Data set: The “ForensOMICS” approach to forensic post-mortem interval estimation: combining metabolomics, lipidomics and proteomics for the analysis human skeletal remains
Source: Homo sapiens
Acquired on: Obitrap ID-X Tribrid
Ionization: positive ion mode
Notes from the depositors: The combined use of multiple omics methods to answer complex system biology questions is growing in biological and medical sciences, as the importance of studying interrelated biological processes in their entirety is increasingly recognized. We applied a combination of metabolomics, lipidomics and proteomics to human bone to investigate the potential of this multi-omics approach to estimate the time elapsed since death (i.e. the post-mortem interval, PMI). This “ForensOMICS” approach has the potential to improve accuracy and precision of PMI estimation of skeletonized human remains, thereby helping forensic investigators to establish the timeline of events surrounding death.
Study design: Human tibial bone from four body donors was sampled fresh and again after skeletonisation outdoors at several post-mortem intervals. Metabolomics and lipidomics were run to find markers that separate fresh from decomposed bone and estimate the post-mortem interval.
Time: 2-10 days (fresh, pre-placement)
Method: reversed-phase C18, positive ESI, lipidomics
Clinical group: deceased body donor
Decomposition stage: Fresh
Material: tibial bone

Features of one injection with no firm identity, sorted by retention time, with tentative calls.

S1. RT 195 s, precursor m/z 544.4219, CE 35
509.384 999 C30H53O6+ (loss of H2O + NH3)
227.128 752 C12H19O4+
339.290 395 C21H39O3+
245.139 370 C12H21O5+
189.112 240 C9H17O4+
125.096 237 C8H13O+
97.101 197 C7H13+
83.085 104 C6H11+
107.086 78 C8H11+
95.086 68 C7H11+
544.430 57
265.253 57 C18H33O+
81.070 53 C6H9+
109.101 51 C8H13+
171.102 50 C9H15O3+
177.112 41
281.938 40
82.021 37
403.003 36
153.983 35
112.937 34
151.850 34
110.847 33
ID: Best ion formula, uncertain: C30H58NO7+.

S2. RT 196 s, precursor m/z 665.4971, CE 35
665.496 999 C37H70NaO8+ precursor
353.230 116 C18H34NaO5+
409.257 66 C21H38NaO6+
89.060 37
133.086 28
409.223 20
313.275 17
87.044 15 C4H7O2+
97.101 14 C7H13+
648.440 13
505.349 12 C28H50NaO6+
95.085 10 C7H11+
270.742 9
177.113 9
168.030 9
309.190 8 C14H29O7+
184.073 8
123.157 8
387.655 7
ID: Ion C37H70NaO8+, likely [M+Na]+ of C37H70O8; structure open. (p = 0.81)

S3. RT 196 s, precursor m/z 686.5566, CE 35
339.290 999 C21H39O3+
533.421 592
493.389 291
615.498 278 C39H67O5+ (loss of H9NO3)
89.060 266
109.101 252 C8H13+
633.509 225 C39H69O6+ (loss of 2 H2O + NH3)
269.175 221 C15H25O4+
229.144 217 C12H21O4+
95.086 211 C7H11+
133.086 211
81.070 201 C6H9+
509.385 197
227.128 181 C12H19O4+
107.085 161 C8H11+
97.101 138 C7H13+
135.117 128 C10H15+
103.039 124 C4H7O3+
93.070 114 C7H9+
495.368 110
149.132 109 C11H17+
387.236 109 C20H35O7+
481.389 105 C29H53O5+
85.101 100 C6H13+
189.112 100 C9H17O4+
139.990 99
680.400 98
651.486 94
125.096 92 C8H13O+
467.373 90 C28H51O5+
444.033 90
83.085 88 C6H11+
305.219 87
195.138 86 C12H19O2+
87.044 85 C4H7O2+
121.101 82 C9H13+
ID: Best ion formula, uncertain: C39H76NO8+.

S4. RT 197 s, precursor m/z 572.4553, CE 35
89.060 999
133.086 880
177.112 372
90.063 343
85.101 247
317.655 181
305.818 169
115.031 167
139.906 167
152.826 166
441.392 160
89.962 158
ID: Small ions: 133.086 C6H13O3+, 89.060 C4H9O2+, 85.101 C6H13+. Commonly read as 133.086 (polyethylene glycol unit), 89.060 (polyethylene glycol unit), though other structures fit. Formula: undetermined. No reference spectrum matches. The spectrum may be mixed.

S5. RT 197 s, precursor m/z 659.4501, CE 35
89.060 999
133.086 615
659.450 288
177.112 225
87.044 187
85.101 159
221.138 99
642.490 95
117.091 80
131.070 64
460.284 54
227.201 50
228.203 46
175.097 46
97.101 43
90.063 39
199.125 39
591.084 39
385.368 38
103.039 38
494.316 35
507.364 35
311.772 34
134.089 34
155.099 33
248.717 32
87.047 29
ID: Small ions: 133.086 C6H13O3+, 131.070 C6H11O3+, 117.091 C6H13O2+, 89.060 C4H9O2+, 87.044 C4H7O2+, 85.101 C6H13+. Commonly read as 133.086 (polyethylene glycol unit), 89.060 (polyethylene glycol unit), though other structures fit. Formula candidates: C37H64NaO8+ (score 0.38, explains 76%). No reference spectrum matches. The spectrum may be mixed.

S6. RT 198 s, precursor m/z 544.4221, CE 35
509.384 999 C30H53O6+ (loss of H2O + NH3)
227.128 694 C12H19O4+
339.290 510 C21H39O3+
544.428 331
125.096 246 C8H13O+
189.112 214 C9H17O4+
245.139 201 C12H21O5+
97.101 169 C7H13+
415.797 124
89.060 110
ID: Best ion formula, uncertain: C30H58NO7+.

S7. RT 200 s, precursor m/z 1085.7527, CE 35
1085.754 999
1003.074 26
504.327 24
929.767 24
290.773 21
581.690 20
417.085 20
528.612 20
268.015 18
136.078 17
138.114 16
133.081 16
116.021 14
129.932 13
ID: Best ion formula, uncertain: C54H110NaO19+. This ion alone may not settle the call.

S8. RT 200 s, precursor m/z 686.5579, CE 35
339.290 999 C21H39O3+
533.421 541
493.390 362
229.144 314 C12H21O4+
227.128 243 C12H19O4+
269.175 196 C15H25O4+
109.101 167 C8H13+
651.482 155
95.086 154 C7H11+
615.498 149 C39H67O5+ (loss of H9NO3)
369.228 148 C20H33O6+
97.101 141 C7H13+
633.510 133 C39H69O6+ (loss of 2 H2O + NH3)
81.070 130 C6H9+
125.096 128 C8H13O+
351.254 125 C21H35O4+
387.240 113
509.385 112
89.060 110
133.086 107
93.070 102 C7H9+
107.086 99 C8H11+
83.085 98 C6H11+
149.132 95 C11H17+
277.217 92 C18H29O2+
369.265 86
481.392 86
189.112 80 C9H17O4+
241.216 65 C15H29O2+
155.107 51 C9H15O2+
121.101 48 C9H13+
467.373 47 C28H51O5+
173.117 46 C9H17O3+
171.102 45 C9H15O3+
119.086 45 C9H11+
177.113 43
ID: Best ion formula, uncertain: C39H76NO8+.

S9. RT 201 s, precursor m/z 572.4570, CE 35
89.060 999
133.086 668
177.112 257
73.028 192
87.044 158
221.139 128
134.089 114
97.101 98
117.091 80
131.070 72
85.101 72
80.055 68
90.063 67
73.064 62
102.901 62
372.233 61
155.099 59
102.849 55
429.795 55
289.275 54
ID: Small ions: 133.086 C6H13O3+, 131.070 C6H11O3+, 117.091 C6H13O2+, 97.101 C7H13+, 89.060 C4H9O2+, 87.044 C4H7O2+, 85.101 C6H13+, 73.064 C4H9O+, 73.028 C3H5O2+. Commonly read as 133.086 (polyethylene glycol unit), 89.060 (polyethylene glycol unit), though other structures fit. Formula: undetermined. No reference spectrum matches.

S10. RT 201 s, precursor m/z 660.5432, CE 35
89.060 999
133.086 595
313.274 564 C19H37O3+
177.112 353
507.406 270
227.128 260 C12H19O4+
467.372 252
204.951 227
131.953 192
229.908 182
ID: Ion C37H74NO8+, likely [M+NH4]+ of C37H70O8; structure open. This ion alone may not settle the call. (p = 0.70) The spectrum may be mixed.

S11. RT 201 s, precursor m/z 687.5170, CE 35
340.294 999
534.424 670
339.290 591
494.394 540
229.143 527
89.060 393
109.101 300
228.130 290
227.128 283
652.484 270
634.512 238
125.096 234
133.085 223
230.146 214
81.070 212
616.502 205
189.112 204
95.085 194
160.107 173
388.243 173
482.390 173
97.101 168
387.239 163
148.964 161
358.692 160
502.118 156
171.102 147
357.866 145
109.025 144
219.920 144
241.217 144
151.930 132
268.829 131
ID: Small ions: 171.102 C9H15O3+, 133.085 C6H13O3+, 125.096 C8H13O+, 109.101 C8H13+, 97.101 C7H13+, 95.085 C7H11+, 89.060 C4H9O2+, 81.070 C6H9+. Commonly read as 133.085 (polyethylene glycol unit), 89.060 (polyethylene glycol unit), though other structures fit. Formula: undetermined. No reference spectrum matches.

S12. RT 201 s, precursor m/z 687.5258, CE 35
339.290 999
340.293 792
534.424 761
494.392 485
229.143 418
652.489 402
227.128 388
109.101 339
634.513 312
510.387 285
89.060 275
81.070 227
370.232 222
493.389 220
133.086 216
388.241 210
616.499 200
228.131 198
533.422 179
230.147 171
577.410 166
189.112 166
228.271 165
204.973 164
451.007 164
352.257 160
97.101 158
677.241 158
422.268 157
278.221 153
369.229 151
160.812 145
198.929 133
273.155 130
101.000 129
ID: Mass differences fit H2O + NH3 to 652.489. Small ions: 133.086 C6H13O3+, 109.101 C8H13+, 97.101 C7H13+, 89.060 C4H9O2+, 81.070 C6H9+. Commonly read as 133.086 (polyethylene glycol unit), 89.060 (polyethylene glycol unit), though other structures fit. Formula: undetermined. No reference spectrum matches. The spectrum may be mixed.

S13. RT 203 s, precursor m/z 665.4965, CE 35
665.499 999 C37H70NaO8+ precursor
89.060 87
133.086 45
353.231 35 C20H33O5+
609.403 31
221.139 29
552.677 27
87.044 26 C4H7O2+
648.442 26
131.071 24 C6H11O3+
378.357 24
261.247 24
180.067 23
200.790 22
129.924 21
222.031 21
ID: Ion C37H70NaO8+, likely [M+Na]+ of C37H70O8; structure open. A better scan would help confirm this. (p = 0.78) The spectrum may be mixed.

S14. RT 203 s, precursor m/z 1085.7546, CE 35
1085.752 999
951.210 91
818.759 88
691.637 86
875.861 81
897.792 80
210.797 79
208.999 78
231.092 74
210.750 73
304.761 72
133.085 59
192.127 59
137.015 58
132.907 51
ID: Best ion formula, uncertain: C54H110NaO19+. This ion alone may not settle the call.

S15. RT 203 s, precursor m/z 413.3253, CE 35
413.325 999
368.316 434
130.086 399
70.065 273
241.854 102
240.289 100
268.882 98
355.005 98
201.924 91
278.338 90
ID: Small ions: 130.086 C6H12NO2+, 70.065 C4H8N+. Commonly read as 70.065 (proline immonium), though other structures fit. Formula: undetermined. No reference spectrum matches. The spectrum may be mixed.

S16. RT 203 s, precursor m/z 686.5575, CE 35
339.290 999 C21H39O3+
533.420 708
493.390 519
229.144 332 C12H21O4+
615.499 272 C39H67O5+ (loss of H9NO3)
633.509 251 C39H69O6+ (loss of 2 H2O + NH3)
269.175 214 C15H25O4+
227.128 190 C12H19O4+
651.485 188
109.101 178 C8H13+
97.101 164 C7H13+
81.070 162 C6H9+
387.239 142 C20H35O7+
369.228 134 C20H33O6+
351.254 129 C21H35O4+
89.060 121
509.385 118
83.085 112 C6H11+
277.216 106 C18H29O2+
95.085 96 C7H11+
133.086 94
121.101 82 C9H13+
481.391 80
189.112 78 C9H17O4+
369.265 76 C21H37O5+
241.217 74 C15H29O2+
265.252 74 C18H33O+
125.096 71 C8H13O+
245.138 64 C12H21O5+
103.039 59 C4H7O3+
93.070 57 C7H9+
413.258 57
171.102 56 C9H15O3+
105.070 53 C8H9+
149.133 52 C11H17+
313.276 50
ID: Best ion formula, uncertain: C39H76NO8+.
